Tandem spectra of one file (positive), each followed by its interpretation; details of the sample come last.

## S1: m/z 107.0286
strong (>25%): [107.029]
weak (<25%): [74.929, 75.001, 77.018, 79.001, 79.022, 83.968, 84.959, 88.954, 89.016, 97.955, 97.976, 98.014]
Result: Mass differences fit CH2O to 77.018, CH4O to 75.001. No formula scored well. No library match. It comes off at 742 s.

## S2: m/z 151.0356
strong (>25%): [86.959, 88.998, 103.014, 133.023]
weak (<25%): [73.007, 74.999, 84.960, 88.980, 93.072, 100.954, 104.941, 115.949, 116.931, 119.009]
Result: Mass differences fit H2O to 133.023, CH4O to 119.009. No formula scored well. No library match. It comes off at 729 s.

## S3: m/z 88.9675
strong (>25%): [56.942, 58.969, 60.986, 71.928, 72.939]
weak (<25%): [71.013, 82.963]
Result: Likely inorganic or metal-containing ion. Estimated probability 0.80. It comes off at 757 s.

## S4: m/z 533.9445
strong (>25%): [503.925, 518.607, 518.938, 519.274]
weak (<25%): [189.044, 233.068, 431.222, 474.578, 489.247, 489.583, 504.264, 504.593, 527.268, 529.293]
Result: No formula scored well. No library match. It comes off at 732 s.

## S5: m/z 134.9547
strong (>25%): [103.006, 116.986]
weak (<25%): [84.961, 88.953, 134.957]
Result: Likely inorganic or metal-containing ion. Estimated probability 0.80. It comes off at 727 s.

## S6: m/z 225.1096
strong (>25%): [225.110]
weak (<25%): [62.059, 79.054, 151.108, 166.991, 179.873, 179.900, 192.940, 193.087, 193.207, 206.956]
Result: Mass differences fit C2H2O3 to 151.108. No formula scored well. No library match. It comes off at 747 s.

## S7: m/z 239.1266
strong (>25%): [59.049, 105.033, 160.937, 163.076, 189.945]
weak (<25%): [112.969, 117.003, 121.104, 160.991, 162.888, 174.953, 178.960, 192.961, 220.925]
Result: No formula scored well. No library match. It comes off at 736 s.

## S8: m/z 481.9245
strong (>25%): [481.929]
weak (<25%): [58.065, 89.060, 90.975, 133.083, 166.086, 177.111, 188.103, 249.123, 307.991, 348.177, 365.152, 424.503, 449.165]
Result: No formula scored well. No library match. It comes off at 724 s.

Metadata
Acquired on: 6545 Q-TOF LC/MS
Sample: run type: blank
Title: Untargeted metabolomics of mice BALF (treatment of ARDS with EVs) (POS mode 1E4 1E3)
